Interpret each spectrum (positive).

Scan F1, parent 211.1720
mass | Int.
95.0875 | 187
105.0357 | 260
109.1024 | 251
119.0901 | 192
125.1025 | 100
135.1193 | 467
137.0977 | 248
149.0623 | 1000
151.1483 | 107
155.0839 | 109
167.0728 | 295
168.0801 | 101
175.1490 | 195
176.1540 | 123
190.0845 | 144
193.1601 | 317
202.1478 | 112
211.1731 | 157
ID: Ion formula probably C13H23O2+. tR 3.1 min.

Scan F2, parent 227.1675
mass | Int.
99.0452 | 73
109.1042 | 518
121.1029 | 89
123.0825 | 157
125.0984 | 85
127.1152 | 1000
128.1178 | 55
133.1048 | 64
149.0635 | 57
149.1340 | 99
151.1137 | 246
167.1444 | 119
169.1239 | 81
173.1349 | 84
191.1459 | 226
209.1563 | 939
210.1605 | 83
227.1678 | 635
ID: Ion C13H23O3+, likely [M+H]+ of C13H22O3; structure open. tR 2.9 min.
Annotated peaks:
  99.0452 C5H7O2+
  121.1029 C9H13+
  123.0825 C8H11O+
  125.0984 C8H13O+
  149.1340 C11H17+
  151.1137 C10H15O+
  167.1444 C11H19O+
  169.1239 C10H17O2+
  173.1349 C13H17+
  191.1459 C13H19O+
  209.1563 C13H21O2+
  227.1678 precursor
Structure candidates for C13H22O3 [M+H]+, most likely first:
  6,6-dimethyl-2,5,10-undecanetrione, CC(=O)CCCC(C)(C)C(=O)CCC(C)=O (0.19)
  other (0.81)

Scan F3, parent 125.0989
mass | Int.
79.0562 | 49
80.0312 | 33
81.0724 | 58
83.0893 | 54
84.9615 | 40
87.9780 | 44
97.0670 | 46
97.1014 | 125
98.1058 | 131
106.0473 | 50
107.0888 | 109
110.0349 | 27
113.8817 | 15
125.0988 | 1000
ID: Precursor loses H2O to 107.0888, C2H4 to 97.0670, C2H2O to 83.0893, C2H6O to 79.0562. Fragments with one fitting formula: 97.0670 C6H9O+, 79.0562 C6H7+. No formula scored well. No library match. tR 3.1 min.

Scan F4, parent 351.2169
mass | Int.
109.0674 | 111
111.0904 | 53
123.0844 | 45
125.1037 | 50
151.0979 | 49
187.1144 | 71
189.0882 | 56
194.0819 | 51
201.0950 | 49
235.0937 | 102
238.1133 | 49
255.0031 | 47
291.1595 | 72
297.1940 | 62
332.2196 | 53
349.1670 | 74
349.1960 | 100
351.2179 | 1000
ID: Ion formula probably C18H32NaO5+. This spectrum alone may not be enough to confirm it. tR 3.4 min.

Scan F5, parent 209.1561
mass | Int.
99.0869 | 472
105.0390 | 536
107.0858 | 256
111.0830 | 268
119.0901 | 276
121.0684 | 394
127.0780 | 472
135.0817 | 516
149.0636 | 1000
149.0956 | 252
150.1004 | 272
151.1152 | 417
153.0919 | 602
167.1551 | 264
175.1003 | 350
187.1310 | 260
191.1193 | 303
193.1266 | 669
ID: Ion formula probably C13H21O2+. Much of the strong signal is not assigned to this ion. tR 2.7 min.

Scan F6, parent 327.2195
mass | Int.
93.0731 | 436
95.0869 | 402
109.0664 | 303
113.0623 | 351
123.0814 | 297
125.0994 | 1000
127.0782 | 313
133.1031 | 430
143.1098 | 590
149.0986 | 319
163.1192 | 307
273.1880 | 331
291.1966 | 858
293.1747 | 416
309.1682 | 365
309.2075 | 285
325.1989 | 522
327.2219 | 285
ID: Ion formula probably C18H31O5+. tR 3.4 min.
Annotated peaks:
  95.0869 C7H11+
  109.0664 C7H9O+
  113.0623 C6H9O2+
  123.0814 C8H11O+
  133.1031 C10H13+
  149.0986 C10H13O+
  273.1880 C18H25O2+
  291.1966 C18H27O3+
  293.1747 C17H25O4+
  309.2075 C18H29O4+
  327.2219 precursor

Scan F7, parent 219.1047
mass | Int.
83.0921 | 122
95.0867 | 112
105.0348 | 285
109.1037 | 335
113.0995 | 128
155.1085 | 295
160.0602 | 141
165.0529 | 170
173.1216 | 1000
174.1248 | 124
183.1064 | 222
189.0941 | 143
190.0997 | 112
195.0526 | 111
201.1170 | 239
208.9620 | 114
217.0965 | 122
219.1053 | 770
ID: The ion is C13H15O3+. This scan alone may not settle the call. Much of the strong signal is not assigned to this ion. tR 2.8 min.

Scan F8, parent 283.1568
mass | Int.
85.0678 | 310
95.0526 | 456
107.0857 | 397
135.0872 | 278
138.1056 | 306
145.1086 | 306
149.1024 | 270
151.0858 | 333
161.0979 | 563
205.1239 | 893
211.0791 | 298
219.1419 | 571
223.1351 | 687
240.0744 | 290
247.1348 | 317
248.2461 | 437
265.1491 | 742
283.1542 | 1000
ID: Ion C15H23O5+, likely [M+H]+ of C15H22O5; structure open. tR 3.4 min.

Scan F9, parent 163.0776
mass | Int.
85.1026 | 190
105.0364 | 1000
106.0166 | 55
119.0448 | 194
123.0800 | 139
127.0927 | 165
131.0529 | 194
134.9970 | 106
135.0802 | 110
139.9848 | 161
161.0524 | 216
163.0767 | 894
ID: The ion is C10H11O2+. This scan alone may not settle the call. Much of the strong signal is not assigned to this ion. tR 3.4 min.

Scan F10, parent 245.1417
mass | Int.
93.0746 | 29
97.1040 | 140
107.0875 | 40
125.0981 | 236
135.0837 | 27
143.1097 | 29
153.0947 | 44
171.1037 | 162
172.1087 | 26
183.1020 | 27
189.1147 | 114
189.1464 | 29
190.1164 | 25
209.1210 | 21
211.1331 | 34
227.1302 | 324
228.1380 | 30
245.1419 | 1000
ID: The ion is C12H21O5+. tR 3.0 min.
Annotated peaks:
  107.0875 C8H11+
  125.0981 C8H13O+
  171.1037 C9H15O3+
  183.1020 C10H15O3+
  189.1147 C9H17O4+
  209.1210 C12H17O3+
  227.1302 C12H19O4+
  245.1419 precursor

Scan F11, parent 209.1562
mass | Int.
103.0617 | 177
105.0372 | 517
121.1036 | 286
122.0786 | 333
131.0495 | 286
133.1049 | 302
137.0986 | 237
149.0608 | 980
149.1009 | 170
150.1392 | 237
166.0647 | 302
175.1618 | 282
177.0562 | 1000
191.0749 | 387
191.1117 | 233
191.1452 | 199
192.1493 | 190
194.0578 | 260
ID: The ion is C13H21O2+. This scan alone may not settle the call. Much of the strong signal is not assigned to this ion. tR 3.0 min.

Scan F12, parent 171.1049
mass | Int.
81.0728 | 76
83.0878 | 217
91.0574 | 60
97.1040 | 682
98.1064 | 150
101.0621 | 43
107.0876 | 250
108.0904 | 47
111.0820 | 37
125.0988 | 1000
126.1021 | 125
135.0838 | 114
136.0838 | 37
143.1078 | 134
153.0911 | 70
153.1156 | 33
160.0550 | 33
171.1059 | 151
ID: Precursor loses 2 H2O to 135.0838, CH2O2 to 125.0988, CH2O2 + H2O to 107.0876, C2H2O3 to 97.1040. Fragments with one fitting formula: 125.0988 C8H13O+, 107.0876 C8H11+, 83.0878 C6H11+. No formula scored well. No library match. tR 3.1 min.

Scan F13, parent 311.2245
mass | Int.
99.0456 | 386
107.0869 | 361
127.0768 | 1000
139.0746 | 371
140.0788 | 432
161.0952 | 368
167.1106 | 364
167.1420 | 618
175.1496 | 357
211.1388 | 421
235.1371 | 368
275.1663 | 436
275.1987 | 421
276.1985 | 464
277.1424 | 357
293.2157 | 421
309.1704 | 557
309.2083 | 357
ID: Precursor loses H2O to 293.2157. Fragments with one fitting formula: 107.0869 C8H11+. No formula scored well. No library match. tR 3.4 min.

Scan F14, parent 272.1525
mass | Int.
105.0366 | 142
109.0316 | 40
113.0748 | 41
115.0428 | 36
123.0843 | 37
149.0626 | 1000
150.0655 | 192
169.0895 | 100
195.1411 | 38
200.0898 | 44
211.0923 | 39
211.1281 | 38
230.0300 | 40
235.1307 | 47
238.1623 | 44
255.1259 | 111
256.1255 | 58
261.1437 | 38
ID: Tentatively 2-[2-(2-hydroxyethoxy)ethoxy]ethyl benzoate, O=C(OCCOCCOCCO)c1ccccc1 (C13H18O5, [M+NH4]+). This scan alone may not settle the call. tR 3.4 min.
Annotated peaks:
  149.0626 C9H9O2+
  255.1259 C13H19O5+
Structure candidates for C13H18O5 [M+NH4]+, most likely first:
  2-[2-(2-hydroxyethoxy)ethoxy]ethyl benzoate, O=C(OCCOCCOCCO)c1ccccc1 (0.69)
  other (0.31)

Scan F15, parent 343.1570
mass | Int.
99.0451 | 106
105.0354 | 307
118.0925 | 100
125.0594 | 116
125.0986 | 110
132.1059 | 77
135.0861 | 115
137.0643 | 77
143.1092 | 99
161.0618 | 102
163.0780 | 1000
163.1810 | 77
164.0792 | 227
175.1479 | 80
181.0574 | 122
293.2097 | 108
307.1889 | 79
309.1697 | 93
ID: [M+H]+ of C20H22O5; probably Di(propylene glycol) dibenzoate, CC(COCC(C)OC(=O)c1ccccc1)OC(=O)c1ccccc1 or a near isomer. tR 3.4 min.
Annotated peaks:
  99.0451 C5H7O2+
  105.0354 C7H5O+
  125.0594 C7H9O2+
  125.0986 C8H13O+
  143.1092 C8H15O2+
  161.0618 C10H9O2+
  163.0780 C10H11O2+
  175.1479 C13H19+
Structure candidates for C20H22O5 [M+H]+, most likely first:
  Di(propylene glycol) dibenzoate, CC(COCC(C)OC(=O)c1ccccc1)OC(=O)c1ccccc1 (0.43)
  2-(2-benzoyloxypropoxy)propyl benzoate, CC(COC(=O)c1ccccc1)OCC(C)OC(=O)c1ccccc1 (0.06)
  other (0.51)

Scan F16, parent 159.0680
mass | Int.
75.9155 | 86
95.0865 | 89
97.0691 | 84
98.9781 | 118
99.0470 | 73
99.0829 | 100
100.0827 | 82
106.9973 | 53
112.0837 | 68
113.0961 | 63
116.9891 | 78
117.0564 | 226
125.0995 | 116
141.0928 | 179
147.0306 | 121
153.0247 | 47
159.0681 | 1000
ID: Precursor loses C2H2O to 117.0564, C2H4O2 to 99.0470. Fragments with one fitting formula: 99.0829 C6H11O+. No formula scored well. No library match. tR 2.8 min.

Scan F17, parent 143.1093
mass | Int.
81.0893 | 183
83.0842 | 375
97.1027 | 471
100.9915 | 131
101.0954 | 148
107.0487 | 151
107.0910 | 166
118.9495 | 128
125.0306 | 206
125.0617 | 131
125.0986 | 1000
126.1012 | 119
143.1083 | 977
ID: Precursor loses H2O to 125.0986, CH2O2 to 97.1027. Fragments with one fitting formula: 125.0986 C8H13O+, 97.1027 C7H13+. No formula scored well. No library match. tR 3.3 min.

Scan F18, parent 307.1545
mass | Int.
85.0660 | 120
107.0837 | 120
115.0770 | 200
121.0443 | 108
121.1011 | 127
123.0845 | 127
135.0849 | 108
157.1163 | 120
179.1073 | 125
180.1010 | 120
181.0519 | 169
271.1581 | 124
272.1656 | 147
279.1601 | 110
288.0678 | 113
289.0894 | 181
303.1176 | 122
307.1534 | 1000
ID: Ion formula probably C15H24NaO5+. Another ion of the same compound would help confirm this. tR 2.9 min.

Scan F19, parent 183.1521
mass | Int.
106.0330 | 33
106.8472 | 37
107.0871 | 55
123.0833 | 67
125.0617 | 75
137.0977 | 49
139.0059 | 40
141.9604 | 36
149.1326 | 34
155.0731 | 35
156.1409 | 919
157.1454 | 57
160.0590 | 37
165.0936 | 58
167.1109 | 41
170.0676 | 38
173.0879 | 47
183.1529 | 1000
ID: Ion C10H19N2O+, likely [M+H]+ of C10H18N2O; structure open. This scan alone may not settle the call. tR 3.2 min.
Annotated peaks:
  107.0871 C8H11+
  137.0977 C9H13O+
  156.1409 C9H18NO+
  183.1529 precursor

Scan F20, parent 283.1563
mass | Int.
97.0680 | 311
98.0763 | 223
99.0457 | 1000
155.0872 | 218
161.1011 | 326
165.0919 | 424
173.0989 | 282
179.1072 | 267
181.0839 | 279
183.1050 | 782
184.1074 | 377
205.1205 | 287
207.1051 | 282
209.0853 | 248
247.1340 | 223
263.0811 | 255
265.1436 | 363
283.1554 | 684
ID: Ion formula probably C15H23O5+. tR 3.0 min.

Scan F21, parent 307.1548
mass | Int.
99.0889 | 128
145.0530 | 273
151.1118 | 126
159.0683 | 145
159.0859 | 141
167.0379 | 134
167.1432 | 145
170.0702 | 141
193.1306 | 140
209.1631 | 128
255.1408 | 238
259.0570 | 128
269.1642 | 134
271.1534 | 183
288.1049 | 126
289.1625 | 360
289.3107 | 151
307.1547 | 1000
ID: Ion formula probably C17H23O5+. Possibly formed in the source. Much of the strong signal is not assigned to this ion. tR 2.8 min.

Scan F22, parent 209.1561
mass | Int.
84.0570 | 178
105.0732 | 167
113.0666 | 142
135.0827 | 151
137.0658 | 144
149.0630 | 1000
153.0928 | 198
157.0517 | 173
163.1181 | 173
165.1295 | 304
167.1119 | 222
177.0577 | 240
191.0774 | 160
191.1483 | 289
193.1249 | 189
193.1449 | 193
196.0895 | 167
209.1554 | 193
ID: Ion formula probably C13H21O2+. Much of the strong signal is not assigned to this ion. tR 2.8 min.

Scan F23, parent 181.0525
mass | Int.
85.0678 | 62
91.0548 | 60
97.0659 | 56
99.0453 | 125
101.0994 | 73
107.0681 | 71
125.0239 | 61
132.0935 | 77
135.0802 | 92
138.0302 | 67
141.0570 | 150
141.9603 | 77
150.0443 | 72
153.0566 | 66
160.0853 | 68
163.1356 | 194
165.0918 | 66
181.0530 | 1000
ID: Ion formula probably C9H9O4+. This scan alone may not settle the call. tR 2.9 min.

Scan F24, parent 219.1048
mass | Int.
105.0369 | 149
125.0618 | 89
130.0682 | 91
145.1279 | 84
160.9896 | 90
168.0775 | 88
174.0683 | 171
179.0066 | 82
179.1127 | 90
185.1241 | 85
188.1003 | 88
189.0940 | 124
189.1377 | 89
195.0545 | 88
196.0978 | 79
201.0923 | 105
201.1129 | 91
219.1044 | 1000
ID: The ion is C13H15O3+. This scan alone may not settle the call. tR 2.7 min.

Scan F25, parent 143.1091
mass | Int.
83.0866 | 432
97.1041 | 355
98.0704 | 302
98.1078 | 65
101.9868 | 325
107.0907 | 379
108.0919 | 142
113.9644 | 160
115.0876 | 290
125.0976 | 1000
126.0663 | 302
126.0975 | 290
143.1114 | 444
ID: The ion is C8H15O2+. This scan alone may not settle the call. tR 3.4 min.

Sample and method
Sample origin: Homo sapiens
Mass spectrometer: maXis
Preparation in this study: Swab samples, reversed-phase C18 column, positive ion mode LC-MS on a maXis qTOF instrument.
Sample metadata: material: skin swab, head; method: C18 column, positive mode, maXis
Data set: Surferbiome Morocco
